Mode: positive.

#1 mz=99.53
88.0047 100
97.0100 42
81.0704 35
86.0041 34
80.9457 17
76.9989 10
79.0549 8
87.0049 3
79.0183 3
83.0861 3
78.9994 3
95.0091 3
Unknown. Elutes at 12 s.

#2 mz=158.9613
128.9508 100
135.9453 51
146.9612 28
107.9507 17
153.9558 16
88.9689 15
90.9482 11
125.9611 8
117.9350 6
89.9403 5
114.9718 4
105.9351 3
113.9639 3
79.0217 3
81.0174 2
Reads as inorganic or metal-containing ion. (p = 0.80). Elutes at 0 s.

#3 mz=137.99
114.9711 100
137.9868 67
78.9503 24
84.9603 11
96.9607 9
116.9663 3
Reads as inorganic or metal-containing ion. (p = 0.80). Elutes at 12 s.

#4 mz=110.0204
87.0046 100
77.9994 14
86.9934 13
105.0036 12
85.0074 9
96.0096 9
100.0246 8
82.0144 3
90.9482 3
Probably not a sample metabolite as such: magnesium adduct ion, MgC2H4N3O+. (p = 0.92). Elutes at 11 s.

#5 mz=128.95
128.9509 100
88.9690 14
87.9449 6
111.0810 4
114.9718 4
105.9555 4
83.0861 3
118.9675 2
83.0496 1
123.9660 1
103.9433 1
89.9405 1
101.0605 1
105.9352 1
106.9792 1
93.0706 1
Reads as inorganic or metal-containing ion. This scan alone may not settle the call. (p = 0.78). Elutes at 11 s.

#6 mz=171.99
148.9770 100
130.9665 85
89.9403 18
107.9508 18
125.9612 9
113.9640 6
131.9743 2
Reads as inorganic or metal-containing ion. (p = 0.80). Elutes at 12 s.

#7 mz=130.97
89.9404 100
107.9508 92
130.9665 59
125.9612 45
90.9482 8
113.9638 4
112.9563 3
Reads as inorganic or metal-containing ion. (p = 0.80). Elutes at 11 s.

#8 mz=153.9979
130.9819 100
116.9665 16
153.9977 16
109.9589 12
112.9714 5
Reads as inorganic or metal-containing ion. (p = 0.80). Elutes at 11 s.

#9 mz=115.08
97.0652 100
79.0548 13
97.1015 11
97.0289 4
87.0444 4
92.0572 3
No annotation. Elutes at 4 s.

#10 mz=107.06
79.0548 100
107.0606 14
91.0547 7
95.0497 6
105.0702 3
By mass alone: 79.0548 C6H7+. Elutes at 3 s.

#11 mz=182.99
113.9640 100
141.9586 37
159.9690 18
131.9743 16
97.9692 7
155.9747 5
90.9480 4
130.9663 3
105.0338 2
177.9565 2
Reads as inorganic or metal-containing ion. (p = 0.80). Elutes at 11 s.

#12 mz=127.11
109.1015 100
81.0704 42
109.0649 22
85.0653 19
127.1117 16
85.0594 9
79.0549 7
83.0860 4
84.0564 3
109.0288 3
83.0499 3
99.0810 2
By mass alone: 81.0704 C6H9+. Elutes at 8 s.

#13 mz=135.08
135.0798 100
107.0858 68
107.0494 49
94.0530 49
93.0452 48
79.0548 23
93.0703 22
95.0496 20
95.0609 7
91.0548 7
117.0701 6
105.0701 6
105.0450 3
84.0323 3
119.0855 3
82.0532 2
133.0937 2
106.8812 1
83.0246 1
By mass alone: 117.0701 C9H9+, 107.0858 C8H11+, 107.0494 C7H7O+, 105.0701 C8H9+, 95.0609 C5H7N2+, 95.0496 C6H7O+, 93.0703 C7H9+, 93.0452 C5H5N2+, 91.0548 C7H7+, 79.0548 C6H7+. Elutes at 8 s.

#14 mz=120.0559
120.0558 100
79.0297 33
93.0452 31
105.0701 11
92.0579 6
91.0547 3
By mass alone: 93.0452 C5H5N2+, 91.0547 C7H7+, 79.0297 C4H3N2+. Elutes at 4 s.

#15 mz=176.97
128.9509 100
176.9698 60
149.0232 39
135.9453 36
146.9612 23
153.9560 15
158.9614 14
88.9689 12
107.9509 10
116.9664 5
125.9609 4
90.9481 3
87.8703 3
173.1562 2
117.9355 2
Reads as inorganic or metal-containing ion. (p = 0.80). Elutes at 12 s.

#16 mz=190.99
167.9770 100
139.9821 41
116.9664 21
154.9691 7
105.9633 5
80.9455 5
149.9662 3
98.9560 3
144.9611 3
Reads as inorganic or metal-containing ion. (p = 0.80). Elutes at 13 s.

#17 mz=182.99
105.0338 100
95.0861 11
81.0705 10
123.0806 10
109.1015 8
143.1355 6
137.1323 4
Reads as inorganic or metal-containing ion. This scan alone may not settle the call. (p = 0.78). Elutes at 6 s.

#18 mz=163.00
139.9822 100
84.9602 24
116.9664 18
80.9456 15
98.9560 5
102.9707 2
Reads as inorganic or metal-containing ion. (p = 0.80). Elutes at 11 s.

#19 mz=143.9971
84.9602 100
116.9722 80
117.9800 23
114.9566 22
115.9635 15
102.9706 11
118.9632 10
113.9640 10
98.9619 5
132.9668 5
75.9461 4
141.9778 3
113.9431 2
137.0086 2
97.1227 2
Reads as inorganic or metal-containing ion. (p = 0.80). Elutes at 14 s.

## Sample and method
MS platform: Q Exactive
Method: Q Exactive
Run type: standard
Material: mixture of 137 standard compounds
Dose: 100 pM
Study: 137 Standarts QE No Background
MassIVE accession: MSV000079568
